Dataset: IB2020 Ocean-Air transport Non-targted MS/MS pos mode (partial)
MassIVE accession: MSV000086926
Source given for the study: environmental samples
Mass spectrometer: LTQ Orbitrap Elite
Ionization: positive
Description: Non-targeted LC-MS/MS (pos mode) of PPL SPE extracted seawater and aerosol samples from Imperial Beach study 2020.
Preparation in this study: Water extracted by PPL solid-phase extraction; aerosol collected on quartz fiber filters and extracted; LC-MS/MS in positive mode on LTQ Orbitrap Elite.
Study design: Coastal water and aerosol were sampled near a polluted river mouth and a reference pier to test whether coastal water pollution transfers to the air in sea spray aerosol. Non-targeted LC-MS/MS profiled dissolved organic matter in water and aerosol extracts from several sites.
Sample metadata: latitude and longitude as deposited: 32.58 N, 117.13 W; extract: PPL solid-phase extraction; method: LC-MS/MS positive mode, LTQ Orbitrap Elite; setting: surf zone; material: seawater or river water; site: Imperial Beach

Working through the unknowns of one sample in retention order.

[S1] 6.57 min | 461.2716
461.2711 100 C21H42NaO9+ precursor
389.2495 28 C18H38NaO7+
390.2534 5
What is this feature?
[M+Na]+ of C21H42O9; a weak lead is CCCCCCOCCOCCOCCOCCOCCOCCOCCC(=O)O or something close to it. Class: Carboxylic acids and derivatives. Estimated probability 0.51.
Candidates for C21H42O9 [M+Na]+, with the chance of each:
- 0.38 CCCCCCOCCOCCOCCOCCOCCOCCOCCC(=O)O
- 0.17 CC(O)COC(C)COC(C)COC(C)COC(C)COC(C)COCCC(=O)O
- 0.03 CC(O)COC(C)COC(C)COC(C)COC(C)COC(C)COC(C)C(=O)O (in silico)
- 0.42 something else

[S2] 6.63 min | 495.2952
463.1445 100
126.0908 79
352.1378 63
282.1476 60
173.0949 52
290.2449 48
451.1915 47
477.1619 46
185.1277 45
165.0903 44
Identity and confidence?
Small ions: 173.0949 C12H13O+, 165.0903 C10H13O2+, 126.0908 C7H12NO+.

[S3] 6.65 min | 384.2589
117.0541 100 C5H9O3+ from *CCOCC(=O)OC
89.0592 20 C4H9O2+
145.1218 14 C8H17O2+ from *CCOCCOCCCC
161.0802 10 C7H13O4+ from *CCOCCOCC(=O)OC
101.0956 8 C6H13O+ from *CCOCCCC
133.0852 6 C6H13O3+
59.0488 4 C3H7O+
What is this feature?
Likely CCCCOCCOCCOCCOCCOCCOCC(=O)OC (C17H34O8, [M+NH4]+). Estimated probability 0.74.
Candidates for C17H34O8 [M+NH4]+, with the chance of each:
- 0.74 CCCCOCCOCCOCCOCCOCCOCC(=O)OC
- 0.26 something else

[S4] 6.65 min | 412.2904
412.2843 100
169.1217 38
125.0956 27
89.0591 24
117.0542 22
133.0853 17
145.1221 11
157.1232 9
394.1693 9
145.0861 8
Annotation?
Candidate ion formulas, none certain: C19H42NO8+ (score 0.26, explains 44%). Small ions: 169.1217 C10H17O2+, 145.1221 C8H17O2+, 133.0853 C6H13O3+, 125.0956 C8H13O+, 117.0542 C5H9O3+, 89.0591 C4H9O2+.

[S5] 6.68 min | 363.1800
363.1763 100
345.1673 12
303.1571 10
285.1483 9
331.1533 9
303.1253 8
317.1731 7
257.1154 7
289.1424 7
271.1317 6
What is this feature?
Precursor loses H2O to 345.1673, CH4O to 331.1533, CH2O2 to 317.1731, C2H4O2 to 303.1571.

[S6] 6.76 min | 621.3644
372.2030 100 C21H28N2O4+•
371.1953 44 C21H27N2O4+
496.2787 22 C28H38N3O5+
497.2867 14 C30H41O6+
621.3693 11 C35H49N4O6+ precursor
Best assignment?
Ion C35H49N4O6+, likely [M+H]+ of C35H48N4O6; structure open. Class: Tetrapyrroles and derivatives. Estimated probability 0.83.
Candidates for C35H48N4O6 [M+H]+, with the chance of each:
- 0.18 CCC1=C(C)C(Cc2[nH]c(C=C3N=C(CC4NC(=O)C(C)C4CC)C(C)=C3CCC(=O)OC)c(CCC(=O)OC)c2C)NC1=O (in silico)
- 0.82 something else

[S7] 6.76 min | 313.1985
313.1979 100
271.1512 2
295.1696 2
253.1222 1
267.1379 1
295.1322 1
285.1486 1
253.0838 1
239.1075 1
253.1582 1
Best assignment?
Ion formula C15H30NaO5+; adduct and structure open. This scan alone may not settle the call.

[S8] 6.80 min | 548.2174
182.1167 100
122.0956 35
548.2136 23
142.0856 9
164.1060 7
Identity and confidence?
Candidate ion formulas, none certain: C20H38NO16+ (score 0.45, explains 60%). Small ions: 164.1060 C10H14NO+, 142.0856 C7H12NO2+, 122.0956 C8H12N+.

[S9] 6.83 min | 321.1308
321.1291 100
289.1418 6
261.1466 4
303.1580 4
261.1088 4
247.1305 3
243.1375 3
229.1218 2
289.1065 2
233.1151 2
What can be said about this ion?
Likely calcium adduct ion: CaC15H25N2OS+. Estimated probability 0.53.

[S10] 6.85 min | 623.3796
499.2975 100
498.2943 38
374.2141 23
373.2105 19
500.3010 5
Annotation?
Best ion formula, uncertain: C35H51N4O6+.

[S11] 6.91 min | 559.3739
559.3721 100 C32H51N2O6+ precursor
541.3617 10 C32H49N2O5+
542.3658 2
195.1376 1 C12H19O2+
543.3685 1
523.3440 1
Which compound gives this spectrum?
Best ion formula, uncertain: C32H51N2O6+. Estimated probability 0.57.
Candidates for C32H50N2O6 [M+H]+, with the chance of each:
- 0.12 CC1CC(C)CC(C)C(O)C(C#N)=CC=CCC(C2CCCC2C(=O)N2CCOCC2)OC(=O)CC(O)C(C)C1
- 0.04 CC1(C)CC(C(CC(=O)O)NC(=O)CON=C2C=C3CCC4C(CCC5(C)C4CCC5(C)O)C3(C)CC2)CCO1
- 0.84 something else

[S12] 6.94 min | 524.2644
524.2609 100 C30H38NO7+ precursor
436.2462 12 C27H34NO4+
420.2518 10 C27H34NO3+
464.2426 4 C28H34NO5+
394.2360 4 C25H32NO3+
492.2290 3
437.2499 2
421.2540 1
386.2234 1
505.2365 1
What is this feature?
Best ion formula, uncertain: C30H38NO7+. Estimated probability 0.69.

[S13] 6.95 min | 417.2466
417.2444 100 C20H34N4NaO4+ precursor
345.2237 2 C17H30N4NaO2+
399.1776 1
385.1671 1
Annotation?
Best ion formula, uncertain: C20H34N4NaO4+. Estimated probability 0.62.

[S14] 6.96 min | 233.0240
233.0219 100 C9H11Cl2N2O+ precursor
72.0439 43 C3H6NO+
173.0956 11
205.1216 4
177.0904 3
145.1006 2
What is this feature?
Likely Diuron, CN(C)C(=O)Nc1ccc(Cl)c(Cl)c1 (C9H10Cl2N2O, [M+H]+). Class: Benzene and substituted derivatives. Estimated probability 0.88.
Candidates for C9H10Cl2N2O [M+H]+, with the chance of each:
- 0.88 Diuron, CN(C)C(=O)Nc1ccc(Cl)c(Cl)c1
- 0.12 something else

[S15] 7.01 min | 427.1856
234.1115 100 C13H16NO3+
173.0958 9 C12H13O+
381.2091 5
367.1493 5
409.2013 5
131.0695 5 C6H11O3+
349.1772 4
353.1717 4
145.1006 4 C11H13+
147.0800 4 C10H11O+
What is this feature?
Best ion formula, uncertain: C23H27N2O6+. Estimated probability 0.83.
